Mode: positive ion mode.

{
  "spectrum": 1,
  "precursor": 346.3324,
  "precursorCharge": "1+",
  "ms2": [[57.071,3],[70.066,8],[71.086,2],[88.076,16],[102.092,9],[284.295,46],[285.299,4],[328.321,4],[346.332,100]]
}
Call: Tentatively 2-[2-(2-hydroxyethoxy)ethyl-tetradecylamino]ethanol, CCCCCCCCCCCCCCN(CCO)CCOCCO or a related isomer (C20H43NO3, [M+H]+). Confidence 0.54. Elutes at 2.8 min.
Ranked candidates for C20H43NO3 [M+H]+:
  2-[2-(2-hydroxyethoxy)ethyl-tetradecylamino]ethanol, CCCCCCCCCCCCCCN(CCO)CCOCCO: 0.54
  not listed: 0.46
Peak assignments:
  346.332: C20H44NO3+ (precursor)
  328.321: C20H42NO2+
  284.295: C18H38NO+
  102.092: C5H12NO+
  88.076: C4H10NO+
  71.086: C5H11+
  70.066: C4H8N+
  57.071: C4H9+

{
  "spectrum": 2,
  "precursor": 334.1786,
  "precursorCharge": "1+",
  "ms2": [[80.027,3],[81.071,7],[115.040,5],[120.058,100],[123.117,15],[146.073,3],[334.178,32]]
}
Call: C16H29ClNO4+; most likely C16H28ClNO4 as [M+H]+. No structure assigned. Confidence 0.77. Elutes at 2.8 min.
Ranked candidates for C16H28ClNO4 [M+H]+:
  CC1(C)CC(OC(=O)CCCC(=O)O)CC(C)(C)N1CCCl (in silico): 0.14
  not listed: 0.86
Peak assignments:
  334.178: C16H29ClNO4+ (precursor)
  123.117: C9H15+
  120.058: C5H11ClN+
  115.040: C5H7O3+
  81.071: C6H9+

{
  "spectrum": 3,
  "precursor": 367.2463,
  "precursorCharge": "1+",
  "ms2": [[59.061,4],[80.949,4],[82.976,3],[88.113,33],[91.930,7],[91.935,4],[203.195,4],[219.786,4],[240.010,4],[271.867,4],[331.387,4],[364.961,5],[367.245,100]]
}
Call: Ion formula C19H36NaO5+; adduct and structure open. Another ion of the same compound would help confirm this. Elutes at 2.8 min.

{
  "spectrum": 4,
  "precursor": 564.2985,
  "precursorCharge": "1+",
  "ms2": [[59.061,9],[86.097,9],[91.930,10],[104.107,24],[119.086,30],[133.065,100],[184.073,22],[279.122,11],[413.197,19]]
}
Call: Small ions: 119.086 C9H11+, 104.107 C5H14NO+, 86.097 C5H12N+, 59.061 C2H7N2+. Often a marker: 104.107 (choline); isomers are possible. Elutes at 2.8 min.

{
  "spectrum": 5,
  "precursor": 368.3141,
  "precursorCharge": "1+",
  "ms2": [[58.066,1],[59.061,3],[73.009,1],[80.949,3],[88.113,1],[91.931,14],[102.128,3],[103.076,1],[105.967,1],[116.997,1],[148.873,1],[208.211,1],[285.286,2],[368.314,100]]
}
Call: Ion formula C20H43NNaO3+; adduct and structure open. Another ion of the same compound would help confirm this. Elutes at 2.8 min.

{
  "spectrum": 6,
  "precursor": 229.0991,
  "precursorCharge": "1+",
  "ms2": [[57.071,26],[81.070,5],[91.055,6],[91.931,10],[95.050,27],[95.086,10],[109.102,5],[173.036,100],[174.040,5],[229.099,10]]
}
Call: C11H18O3P+; most likely C11H17O3P as [M+H]+. No structure assigned. Confidence 0.85. Elutes at 2.9 min.
Ranked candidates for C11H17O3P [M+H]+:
  (4-tert-butylphenoxy)-methylphosphinic acid, CC(C)(C)c1ccc(OP(C)(=O)O)cc1: 0.10
  [butoxy(methyl)phosphoryl]oxybenzene, CCCCOP(C)(=O)Oc1ccccc1: 0.05
  not listed: 0.85
Peak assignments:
  229.099: C11H18O3P+ (precursor)
  173.036: C7H10O3P+
  109.102: C8H13+
  95.086: C7H11+
  91.055: C7H7+
  81.070: C6H9+
  57.071: C4H9+

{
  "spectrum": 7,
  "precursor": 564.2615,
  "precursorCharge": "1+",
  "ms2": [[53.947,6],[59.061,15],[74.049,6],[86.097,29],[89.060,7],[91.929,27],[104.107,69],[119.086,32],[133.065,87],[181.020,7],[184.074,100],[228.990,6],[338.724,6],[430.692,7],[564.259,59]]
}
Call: Small ions: 104.107 C5H14NO+, 89.060 C4H9O2+, 86.097 C5H12N+, 59.061 C2H7N2+. Often a marker: 104.107 (choline); isomers are possible. Elutes at 2.9 min.

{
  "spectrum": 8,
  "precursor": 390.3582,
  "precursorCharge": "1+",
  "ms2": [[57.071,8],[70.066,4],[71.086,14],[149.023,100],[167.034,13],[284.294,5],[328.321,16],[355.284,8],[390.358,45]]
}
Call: Ion formula C22H48NO4+; adduct and structure open. Elutes at 2.9 min.

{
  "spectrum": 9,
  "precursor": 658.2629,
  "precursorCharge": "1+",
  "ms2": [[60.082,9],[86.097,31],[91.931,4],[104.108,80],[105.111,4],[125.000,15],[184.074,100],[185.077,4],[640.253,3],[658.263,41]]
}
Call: Small ions: 104.108 C5H14NO+, 86.097 C5H12N+, 60.082 C3H10N+. Often a marker: 104.108 (choline); isomers are possible. Elutes at 2.9 min.

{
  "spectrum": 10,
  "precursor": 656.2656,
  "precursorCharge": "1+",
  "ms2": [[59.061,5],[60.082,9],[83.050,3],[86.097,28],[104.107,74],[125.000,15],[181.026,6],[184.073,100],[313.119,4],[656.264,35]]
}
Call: Small ions: 104.107 C5H14NO+, 86.097 C5H12N+, 60.082 C3H10N+. Often a marker: 104.107 (choline); isomers are possible. Elutes at 2.9 min.

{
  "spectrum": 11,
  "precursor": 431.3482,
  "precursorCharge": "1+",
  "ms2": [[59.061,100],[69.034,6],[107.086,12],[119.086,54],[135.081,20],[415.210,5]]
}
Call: Tentative composition C23H47N2O5+. Another ion of the same compound would help confirm this. Confidence 0.50. Elutes at 3.0 min.
Peak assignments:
  135.081: C9H11O+
  119.086: C9H11+
  107.086: C8H11+
  69.034: C4H5O+
  59.061: C2H7N2+

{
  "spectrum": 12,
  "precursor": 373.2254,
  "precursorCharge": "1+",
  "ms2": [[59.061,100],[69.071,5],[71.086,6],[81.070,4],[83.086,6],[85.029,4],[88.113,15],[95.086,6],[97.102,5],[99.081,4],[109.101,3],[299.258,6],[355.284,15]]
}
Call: Small ions: 97.102 C7H13+, 95.086 C7H11+, 88.113 C5H14N+, 83.086 C6H11+, 71.086 C5H11+, 59.061 C2H7N2+. Elutes at 3.0 min.

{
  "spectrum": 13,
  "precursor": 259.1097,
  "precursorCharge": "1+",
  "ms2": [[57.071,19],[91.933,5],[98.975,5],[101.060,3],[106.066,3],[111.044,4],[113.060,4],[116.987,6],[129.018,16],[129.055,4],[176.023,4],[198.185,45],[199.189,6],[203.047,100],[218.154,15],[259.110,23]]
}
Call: [M+H]+ of C12H19O4P; best candidate, uncertain: (4-tert-butylphenyl) dimethyl phosphate, COP(=O)(OC)Oc1ccc(C(C)(C)C)cc1. Confidence 0.61. Elutes at 3.0 min.
Ranked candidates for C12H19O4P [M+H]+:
  (4-tert-butylphenyl) dimethyl phosphate, COP(=O)(OC)Oc1ccc(C(C)(C)C)cc1: 0.61
  not listed: 0.39
Peak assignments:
  259.110: C12H20O4P+ (precursor)
  203.047: C8H12O4P+
  57.071: C4H9+

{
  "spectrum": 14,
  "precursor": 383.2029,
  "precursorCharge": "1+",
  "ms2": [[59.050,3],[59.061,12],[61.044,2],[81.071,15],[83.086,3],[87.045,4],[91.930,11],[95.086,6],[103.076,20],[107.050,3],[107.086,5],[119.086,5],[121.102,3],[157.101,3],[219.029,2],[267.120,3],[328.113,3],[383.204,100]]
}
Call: Tentative composition C18H32NaO7+. This spectrum alone may not be enough to confirm it. Confidence 0.57. Elutes at 3.0 min.
Ranked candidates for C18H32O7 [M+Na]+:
  Tributyl citrate, CCCCOC(=O)CC(O)(CC(=O)OCCCC)C(=O)OCCCC: 0.32
  tris(2-methylpropyl) 2-hydroxypropane-1,2,3-tricarboxylate, CC(C)COC(=O)CC(O)(CC(=O)OCC(C)C)C(=O)OCC(C)C: 0.05
  dibutyl 2-(1-butylperoxyethenyl)-2-hydroxybutanedioate, C=C(OOCCCC)C(O)(CC(=O)OCCCC)C(=O)OCCCC: 0.05
  not listed: 0.58
Peak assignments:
  383.204: C18H32NaO7+ (precursor)
  267.120: C12H20NaO5+
  157.101: C12H13+
  121.102: C9H13+
  119.086: C9H11+
  107.086: C8H11+
  107.050: C7H7O+
  103.076: C5H11O2+
  95.086: C7H11+
  87.045: C4H7O2+
  83.086: C6H11+
  81.071: C6H9+
  59.050: C3H7O+

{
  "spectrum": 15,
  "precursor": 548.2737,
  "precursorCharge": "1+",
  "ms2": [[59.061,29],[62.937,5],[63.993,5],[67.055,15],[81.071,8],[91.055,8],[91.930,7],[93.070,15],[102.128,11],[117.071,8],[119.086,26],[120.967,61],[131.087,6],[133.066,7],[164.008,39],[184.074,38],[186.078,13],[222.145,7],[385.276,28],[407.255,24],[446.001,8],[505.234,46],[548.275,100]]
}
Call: Ion formula C27H44NNaO7P+; adduct and structure open. Confidence 0.99. Elutes at 3.0 min.
Peak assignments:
  548.275: C27H44NNaO7P+ (precursor)
  505.234: C25H39NaO7P+
  186.078: C8H12NO4+
  164.008: C2H8NNaO4P+
  133.066: C9H9O+
  131.087: C10H11+
  119.086: C9H11+
  117.071: C9H9+
  102.128: C6H16N+
  93.070: C7H9+
  91.055: C7H7+
  81.071: C6H9+
  67.055: C5H7+

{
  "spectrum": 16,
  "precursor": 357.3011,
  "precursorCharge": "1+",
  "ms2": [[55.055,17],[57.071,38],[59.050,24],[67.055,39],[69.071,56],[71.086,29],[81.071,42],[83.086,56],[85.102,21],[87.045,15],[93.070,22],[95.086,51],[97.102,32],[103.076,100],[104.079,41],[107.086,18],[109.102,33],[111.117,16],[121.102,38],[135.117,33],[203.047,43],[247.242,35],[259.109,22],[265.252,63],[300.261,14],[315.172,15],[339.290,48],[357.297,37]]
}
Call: C21H41O4+; most likely C21H40O4 as [M+H]+. No structure assigned. Confidence 0.98. Elutes at 3.0 min.
Peak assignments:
  357.297: C21H41O4+ (precursor)
  339.290: C21H39O3+
  265.252: C18H33O+
  247.242: C18H31+
  135.117: C10H15+
  121.102: C9H13+
  111.117: C8H15+
  109.102: C8H13+
  107.086: C8H11+
  103.076: C5H11O2+
  97.102: C7H13+
  95.086: C7H11+
  93.070: C7H9+
  87.045: C4H7O2+
  85.102: C6H13+
  83.086: C6H11+
  81.071: C6H9+
  71.086: C5H11+
  69.071: C5H9+
  67.055: C5H7+
  59.050: C3H7O+
  57.071: C4H9+
  55.055: C4H7+

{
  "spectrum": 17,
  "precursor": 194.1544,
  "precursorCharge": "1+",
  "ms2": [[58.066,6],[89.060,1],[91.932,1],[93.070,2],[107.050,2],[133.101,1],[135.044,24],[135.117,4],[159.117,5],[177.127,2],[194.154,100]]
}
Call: C12H20NO+; most likely C12H19NO as [M+H]+. No structure assigned. Elutes at 3.0 min.

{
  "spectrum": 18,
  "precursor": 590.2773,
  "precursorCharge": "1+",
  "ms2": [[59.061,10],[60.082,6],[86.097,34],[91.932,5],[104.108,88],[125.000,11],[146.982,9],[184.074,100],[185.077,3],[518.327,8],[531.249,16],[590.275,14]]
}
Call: Small ions: 104.108 C5H14NO+, 86.097 C5H12N+, 60.082 C3H10N+, 59.061 C2H7N2+. Often a marker: 104.108 (choline); isomers are possible. Elutes at 3.0 min.

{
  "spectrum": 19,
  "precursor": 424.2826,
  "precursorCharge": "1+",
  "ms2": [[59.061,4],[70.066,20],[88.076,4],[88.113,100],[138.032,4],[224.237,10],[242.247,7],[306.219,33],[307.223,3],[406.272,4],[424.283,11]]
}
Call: Tentative composition C22H43KNO4+. Another ion of the same compound would help confirm this. Confidence 0.63. Elutes at 3.0 min.
Peak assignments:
  424.283: C22H43KNO4+ (precursor)
  406.272: C22H41KNO3+
  306.219: C17H33KNO+
  242.247: C15H32NO+
  224.237: C15H30N+
  88.113: C5H14N+
  70.066: C4H8N+

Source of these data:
Source: Homo sapiens
MS platform: Q-Exactive
Preparation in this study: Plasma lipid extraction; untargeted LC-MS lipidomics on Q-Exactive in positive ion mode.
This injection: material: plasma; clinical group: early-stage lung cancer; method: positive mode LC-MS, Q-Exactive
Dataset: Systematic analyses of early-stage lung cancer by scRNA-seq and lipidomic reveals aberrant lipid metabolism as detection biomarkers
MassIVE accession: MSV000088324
